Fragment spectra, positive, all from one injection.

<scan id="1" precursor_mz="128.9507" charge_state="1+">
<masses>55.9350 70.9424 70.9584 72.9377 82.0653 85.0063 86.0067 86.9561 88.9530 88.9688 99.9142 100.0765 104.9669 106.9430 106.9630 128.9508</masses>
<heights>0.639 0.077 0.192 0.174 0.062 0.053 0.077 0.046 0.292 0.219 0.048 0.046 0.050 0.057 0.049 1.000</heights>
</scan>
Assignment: Reads as inorganic or metal-containing ion. Confidence 0.80. Eluted at 3.3 min.

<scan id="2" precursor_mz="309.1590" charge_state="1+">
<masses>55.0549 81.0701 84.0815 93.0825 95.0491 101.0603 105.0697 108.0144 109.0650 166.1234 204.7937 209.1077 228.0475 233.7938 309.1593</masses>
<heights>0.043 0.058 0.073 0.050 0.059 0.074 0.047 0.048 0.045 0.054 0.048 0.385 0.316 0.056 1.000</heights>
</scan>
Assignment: Small ions: 166.1234 C10H16NO+, 105.0697 C8H9+, 101.0603 C5H9O2+, 84.0815 C5H10N+, 81.0701 C6H9+, 55.0549 C4H7+. Possible markers: 84.0815 (lysine or pipecolate immonium). Eluted at 3.2 min.

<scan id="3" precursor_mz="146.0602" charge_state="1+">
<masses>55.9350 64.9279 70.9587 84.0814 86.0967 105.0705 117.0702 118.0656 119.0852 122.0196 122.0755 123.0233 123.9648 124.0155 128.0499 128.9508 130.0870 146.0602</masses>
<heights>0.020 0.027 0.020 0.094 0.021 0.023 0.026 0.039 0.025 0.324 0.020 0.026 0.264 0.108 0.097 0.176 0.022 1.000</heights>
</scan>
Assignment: The ion is C9H8NO+. A better scan would help confirm this. Eluted at 3.2 min.

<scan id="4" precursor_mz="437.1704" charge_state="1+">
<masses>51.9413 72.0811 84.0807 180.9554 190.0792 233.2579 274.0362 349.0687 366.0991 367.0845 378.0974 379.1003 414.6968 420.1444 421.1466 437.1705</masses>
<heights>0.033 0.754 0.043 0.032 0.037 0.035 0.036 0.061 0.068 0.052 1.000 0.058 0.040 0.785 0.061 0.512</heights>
<label>"" "C4H10N+" "C5H10N+" "" "" "" "" "C20H13O6+ (loss of C4H12N2)" "C20H16NO6+ (loss of C4H9N)" "" "C21H16NO6+ (loss of C3H9N)" "" "" "C24H22NO6+ (loss of NH3)" "" "C24H25N2O6+ precursor"</label>
</scan>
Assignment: Best ion formula, uncertain: C24H25N2O6+. Confidence 0.82. Eluted at 3.4 min.

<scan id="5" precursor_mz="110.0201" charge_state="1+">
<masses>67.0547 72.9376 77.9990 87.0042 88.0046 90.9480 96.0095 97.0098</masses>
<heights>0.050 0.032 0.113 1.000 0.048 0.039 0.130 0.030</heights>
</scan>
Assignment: Likely magnesium adduct ion: MgC2H4N3O+. A better scan would help confirm this. Confidence 0.90. Eluted at 3.3 min.

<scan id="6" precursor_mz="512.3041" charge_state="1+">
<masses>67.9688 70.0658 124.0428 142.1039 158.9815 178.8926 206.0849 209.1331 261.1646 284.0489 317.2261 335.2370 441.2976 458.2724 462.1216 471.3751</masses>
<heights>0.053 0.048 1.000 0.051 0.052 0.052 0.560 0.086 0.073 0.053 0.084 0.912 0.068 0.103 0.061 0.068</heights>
<label>"" "C4H8N+" "C3H10NO2S+" "" "" "" "C8H16NO3S+" "C16H17+" "C20H21+" "" "C24H29+" "C24H31O+" "" "C27H40NO3S+ (loss of 3 H2O)" "" ""</label>
</scan>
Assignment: C27H46NO6S+; most likely C27H45NO6S as [M+H]+. No structure assigned. Likely class: Steroids and steroid derivatives. Confidence 0.86. Eluted at 3.4 min.
Structure candidates for C27H45NO6S [M+H]+, most likely first: 0.18 CC(CCC(=O)NCCS(C)(=O)=O)C1CCC2C3C(=O)CC4CC(O)CCC4(C)C3CC(O)C12C (in silico) | 0.82 not listed

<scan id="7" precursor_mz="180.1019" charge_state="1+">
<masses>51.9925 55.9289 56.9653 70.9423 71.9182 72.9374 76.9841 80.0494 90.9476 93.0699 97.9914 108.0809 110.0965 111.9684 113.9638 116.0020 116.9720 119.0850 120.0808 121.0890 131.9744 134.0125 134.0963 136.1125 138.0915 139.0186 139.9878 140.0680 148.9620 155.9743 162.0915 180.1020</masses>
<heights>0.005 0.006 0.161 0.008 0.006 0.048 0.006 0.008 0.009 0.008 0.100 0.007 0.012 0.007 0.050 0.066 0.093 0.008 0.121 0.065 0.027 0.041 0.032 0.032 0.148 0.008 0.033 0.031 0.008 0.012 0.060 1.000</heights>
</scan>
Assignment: The ion is C10H14NO2+. Eluted at 3.2 min.

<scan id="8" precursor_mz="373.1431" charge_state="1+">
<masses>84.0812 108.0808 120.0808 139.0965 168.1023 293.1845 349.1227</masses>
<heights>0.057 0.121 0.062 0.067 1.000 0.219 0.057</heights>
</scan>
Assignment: Small ions: 120.0808 C8H10N+, 108.0808 C7H10N+, 84.0812 C5H10N+. Formula candidates: C16H25N2O6S+ (82% of fragment height). Eluted at 3.2 min.

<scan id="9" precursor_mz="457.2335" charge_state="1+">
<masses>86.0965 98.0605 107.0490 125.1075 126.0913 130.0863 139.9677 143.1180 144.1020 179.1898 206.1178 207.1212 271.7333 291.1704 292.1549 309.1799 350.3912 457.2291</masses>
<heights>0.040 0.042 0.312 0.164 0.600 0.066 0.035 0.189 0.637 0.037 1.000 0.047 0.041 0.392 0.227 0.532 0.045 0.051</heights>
<label>"C5H12N+" "C5H8NO+" "C7H7O+" "C7H13N2+" "C7H12NO+" "C6H12NO2+" "" "C7H15N2O+" "C7H14NO2+" "" "C12H16NO2+" "" "" "C16H23N2O3+" "C16H22NO4+" "C16H25N2O4+" "" "C25H33N2O6+ precursor"</label>
</scan>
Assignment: Best ion formula, uncertain: C25H33N2O6+. Confidence 0.50. Eluted at 3.3 min.
Structure candidates for C25H32N2O6 [M+H]+, most likely first: 0.12 O=C(O)CCCN(CCCNC(=O)CCc1ccc(O)cc1)C(=O)CCc1ccc(O)cc1 (in silico) | 0.88 not listed

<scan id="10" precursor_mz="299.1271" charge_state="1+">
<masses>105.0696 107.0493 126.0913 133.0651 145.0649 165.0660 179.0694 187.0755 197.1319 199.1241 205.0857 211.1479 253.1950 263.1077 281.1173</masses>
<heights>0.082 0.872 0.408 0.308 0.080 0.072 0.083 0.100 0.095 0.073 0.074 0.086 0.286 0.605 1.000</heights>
<label>"C8H9+" "C7H7O+" "" "C9H9O+" "C10H9O+" "" "C10H11O3+" "C12H11O2+" "C15H17+" "" "C12H13O3+ (loss of C6H6O)" "C16H19+ (loss of C2O4)" "" "C18H15O2+ (loss of 2 H2O)" "C18H17O3+ (loss of H2O)"</label>
</scan>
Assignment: Tentatively Enterolactone, O=C1OCC(Cc2cccc(O)c2)C1Cc1cccc(O)c1 or a related isomer (C18H18O4, [M+H]+). Confidence 0.62. Eluted at 3.3 min.
Structure candidates for C18H18O4 [M+H]+, most likely first: 0.29 Enterolactone, O=C1OCC(Cc2cccc(O)c2)C1Cc1cccc(O)c1 | 0.03 4,5-bis[(3-hydroxyphenyl)methyl]oxolan-3-one, O=C1COC(Cc2cccc(O)c2)C1Cc1cccc(O)c1 | 0.68 not listed

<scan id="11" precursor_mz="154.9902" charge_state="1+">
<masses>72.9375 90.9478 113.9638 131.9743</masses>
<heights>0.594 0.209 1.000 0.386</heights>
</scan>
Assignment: Reads as inorganic or metal-containing ion. Confidence 0.80. Eluted at 3.2 min.

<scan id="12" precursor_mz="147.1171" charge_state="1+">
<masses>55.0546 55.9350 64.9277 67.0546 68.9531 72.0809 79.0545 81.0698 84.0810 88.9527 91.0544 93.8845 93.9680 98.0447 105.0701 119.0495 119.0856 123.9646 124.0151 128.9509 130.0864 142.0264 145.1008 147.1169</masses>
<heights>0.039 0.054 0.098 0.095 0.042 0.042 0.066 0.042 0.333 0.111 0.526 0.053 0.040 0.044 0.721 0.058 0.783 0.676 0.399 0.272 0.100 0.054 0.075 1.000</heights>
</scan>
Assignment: Mass differences fit C2H4 to 119.0856, C3H6 to 105.0701, C4H8 to 91.0544. Small ions: 145.1008 C11H13+, 119.0856 C9H11+, 105.0701 C8H9+, 91.0544 C7H7+, 81.0698 C6H9+, 79.0545 C6H7+, 67.0546 C5H7+. Possible markers: 91.0544 (benzyl or tropylium). Eluted at 3.4 min.

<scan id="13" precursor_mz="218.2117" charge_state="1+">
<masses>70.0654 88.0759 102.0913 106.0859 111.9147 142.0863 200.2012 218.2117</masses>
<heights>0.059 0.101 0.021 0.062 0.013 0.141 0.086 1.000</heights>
<label>"" "" "" "" "" "" "C12H26NO+ (loss of H2O)" "C12H28NO2+ precursor"</label>
</scan>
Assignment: The ion is C12H28NO2+. Confidence 1.00. Eluted at 3.3 min.

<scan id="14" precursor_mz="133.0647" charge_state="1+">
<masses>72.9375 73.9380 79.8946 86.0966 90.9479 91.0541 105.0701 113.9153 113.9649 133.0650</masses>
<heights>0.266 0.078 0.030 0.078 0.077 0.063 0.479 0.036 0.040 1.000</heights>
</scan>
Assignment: Mass differences fit CO to 105.0701, C2H2O to 91.0541. Small ions: 105.0701 C8H9+, 91.0541 C7H7+, 86.0966 C5H12N+. Possible markers: 86.0966 (leucine or isoleucine immonium). Eluted at 3.3 min.

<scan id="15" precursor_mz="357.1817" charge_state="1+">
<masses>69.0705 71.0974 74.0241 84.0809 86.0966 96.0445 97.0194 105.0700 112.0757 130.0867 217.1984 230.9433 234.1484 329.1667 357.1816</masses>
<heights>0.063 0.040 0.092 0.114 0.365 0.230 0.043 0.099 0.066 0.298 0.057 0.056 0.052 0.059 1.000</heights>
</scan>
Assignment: Small ions: 130.0867 C6H12NO2+, 105.0700 C8H9+, 86.0966 C5H12N+, 84.0809 C5H10N+, 74.0241 C2H4NO2+, 69.0705 C5H9+. Possible markers: 86.0966 (leucine or isoleucine immonium), 84.0809 (lysine or pipecolate immonium). Formula candidates: C20H25N2O4+ (75% of fragment height). Eluted at 3.2 min.

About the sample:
Organism: Rattus norvegicus
Mass spectrometer: Q Exactive
Preparation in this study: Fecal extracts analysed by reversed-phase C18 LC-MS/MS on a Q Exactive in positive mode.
Sample metadata: treatment: prebiotic diet; material: feces
Study: ONR Primary - Rat - fecal
